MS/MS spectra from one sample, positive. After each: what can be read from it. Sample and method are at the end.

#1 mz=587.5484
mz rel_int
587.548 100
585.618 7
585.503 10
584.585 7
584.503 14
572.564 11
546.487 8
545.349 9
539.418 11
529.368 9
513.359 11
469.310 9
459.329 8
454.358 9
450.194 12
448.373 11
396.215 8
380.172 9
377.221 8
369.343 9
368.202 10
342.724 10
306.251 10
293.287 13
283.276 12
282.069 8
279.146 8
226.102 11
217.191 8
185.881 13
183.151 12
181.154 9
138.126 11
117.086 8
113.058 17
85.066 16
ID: Ion formula probably C36H72N2NaO2+. Another ion of the same compound would help confirm this. RT 11.4 min.

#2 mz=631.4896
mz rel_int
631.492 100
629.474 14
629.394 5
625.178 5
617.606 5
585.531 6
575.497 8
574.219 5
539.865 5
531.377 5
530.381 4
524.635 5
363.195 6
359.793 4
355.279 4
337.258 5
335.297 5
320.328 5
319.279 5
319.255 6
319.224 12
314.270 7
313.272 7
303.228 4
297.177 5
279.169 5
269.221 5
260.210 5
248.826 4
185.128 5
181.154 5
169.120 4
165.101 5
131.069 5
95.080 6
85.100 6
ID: Ion formula probably C39H67O6+. A better scan would help confirm this. RT 11.5 min.

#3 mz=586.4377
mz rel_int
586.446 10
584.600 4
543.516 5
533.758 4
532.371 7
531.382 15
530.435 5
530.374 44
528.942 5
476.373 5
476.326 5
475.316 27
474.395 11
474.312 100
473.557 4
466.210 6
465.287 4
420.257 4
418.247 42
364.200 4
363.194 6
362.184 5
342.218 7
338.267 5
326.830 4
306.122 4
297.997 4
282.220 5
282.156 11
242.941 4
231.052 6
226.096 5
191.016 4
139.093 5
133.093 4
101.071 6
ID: Ion C36H61NO3P+, likely [M+H]+ of C36H60NO3P; structure open. Likely class: Benzene and substituted derivatives. RT 11.6 min.
Ranked candidates for C36H60NO3P [M+H]+: 11% CCCCN(CCCC)P(=O)(Oc1ccc(C(C)(C)C)cc1C(C)(C)C)Oc1ccc(C(C)(C)C)cc1C(C)(C)C (in silico); 3% CC(C)(C)c1cc(C(C)(C)C)c(OP(N)(=O)Oc2c(C(C)(C)C)cc(C(C)(C)C)cc2C(C)(C)C)c(C(C)(C)C)c1 (in silico); 86% other
Peaks: 306.122 C16H21NO3P+; 342.218 C18H33NO3P+; 362.184 C20H29NO3P+; 364.200 C20H31NO3P+; 418.247 C24H37NO3P+ (loss of C12H24); 474.312 C28H45NO3P+ (loss of C8H16); 476.326 C28H47NO3P+ (loss of C8H14); 530.374 C32H53NO3P+ (loss of C4H8)

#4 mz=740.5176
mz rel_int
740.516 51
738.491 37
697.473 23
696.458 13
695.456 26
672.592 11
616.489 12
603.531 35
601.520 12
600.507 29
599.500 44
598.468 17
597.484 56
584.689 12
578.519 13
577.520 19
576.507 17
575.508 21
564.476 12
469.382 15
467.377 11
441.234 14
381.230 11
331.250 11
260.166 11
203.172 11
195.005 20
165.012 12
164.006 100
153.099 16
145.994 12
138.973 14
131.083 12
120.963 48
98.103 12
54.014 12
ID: Ion formula probably C41H75NO8P+. A better scan would help confirm this. RT 11.6 min.
Peaks: 195.005 C5H8O6P+; 260.166 C16H22NO2+; 599.500 C39H67O4+ (loss of C2H8NO4P); 600.507 C35H71NO4P+ (loss of C6H4O4); 601.520 C39H69O4+ (loss of C2H6NO4P); 603.531 C39H71O4+ (loss of C2H4NO4P); 616.489 C38H66NO5+ (loss of C3H9O3P); 695.456 C39H68O8P+ (loss of C2H7N); 696.458 C38H67NO8P+ (loss of C3H8); 697.473 C39H70O8P+ (loss of C2H5N); 740.516 C41H75NO8P+ (precursor)

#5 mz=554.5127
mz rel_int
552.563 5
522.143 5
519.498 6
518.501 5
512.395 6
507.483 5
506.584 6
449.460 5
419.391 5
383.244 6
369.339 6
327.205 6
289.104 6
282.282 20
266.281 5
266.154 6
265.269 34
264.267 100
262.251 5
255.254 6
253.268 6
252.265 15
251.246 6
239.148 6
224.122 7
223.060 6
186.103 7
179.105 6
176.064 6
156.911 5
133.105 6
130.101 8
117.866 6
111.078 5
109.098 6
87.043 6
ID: Likely the lipid Cer 34:1;O3 (C34H67NO4, [M+H]+). RT 11.7 min.
Peaks: 87.043 C4H7O2+; 179.105 C11H15O2+; 262.251 C18H32N+; 264.267 C18H34N+

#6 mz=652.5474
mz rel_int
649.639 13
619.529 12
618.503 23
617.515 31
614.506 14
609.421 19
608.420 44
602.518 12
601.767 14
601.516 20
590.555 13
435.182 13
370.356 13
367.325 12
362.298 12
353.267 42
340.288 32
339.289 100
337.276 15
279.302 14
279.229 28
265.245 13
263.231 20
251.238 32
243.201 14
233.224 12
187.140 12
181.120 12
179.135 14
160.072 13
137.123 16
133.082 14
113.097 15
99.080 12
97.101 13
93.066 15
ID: Ion formula probably C39H74NO6+. A better scan would help confirm this. RT 11.7 min.

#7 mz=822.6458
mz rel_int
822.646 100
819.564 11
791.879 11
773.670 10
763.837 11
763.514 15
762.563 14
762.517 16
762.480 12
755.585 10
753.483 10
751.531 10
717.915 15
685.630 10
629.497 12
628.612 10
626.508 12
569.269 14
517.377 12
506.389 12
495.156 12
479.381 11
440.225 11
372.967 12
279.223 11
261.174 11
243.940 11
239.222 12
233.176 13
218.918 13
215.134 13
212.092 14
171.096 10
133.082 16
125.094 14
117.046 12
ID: Ion formula probably C46H89NNaO9+. Another ion of the same compound would help confirm this. RT 12.0 min.

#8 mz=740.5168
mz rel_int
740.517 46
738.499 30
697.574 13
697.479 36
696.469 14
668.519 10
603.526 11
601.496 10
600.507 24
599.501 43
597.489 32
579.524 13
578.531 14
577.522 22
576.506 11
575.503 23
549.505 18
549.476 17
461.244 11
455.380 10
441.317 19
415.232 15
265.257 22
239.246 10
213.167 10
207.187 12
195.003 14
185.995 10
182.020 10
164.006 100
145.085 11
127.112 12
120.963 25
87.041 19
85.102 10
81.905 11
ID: A weak lead: PE 34:1, C39H76NO8P, [M+Na]+. Another ion of the same compound would help confirm this. RT 12.1 min.
Peaks: 127.112 C8H15O+; 145.085 C7H13O3+; 185.995 C6H5NO4P+; 195.003 C3H9NaO6P+; 577.522 C37H69O4+ (loss of C2H7NNaO4P); 599.501 C37H68NaO4+ (loss of C2H8NO4P); 668.519 C35H75NO8P+ (loss of C4HNa); 697.479 C37H71NaO8P+ (loss of C2H5N); 740.517 C39H76NNaO8P+ (precursor)

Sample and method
Study organism: Homo sapiens
MS platform: maXis
Preparation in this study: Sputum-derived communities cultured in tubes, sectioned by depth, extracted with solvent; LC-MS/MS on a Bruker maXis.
Treatment: untreated
Material: sputum culture section
Dataset: 3D WinCF Tubes
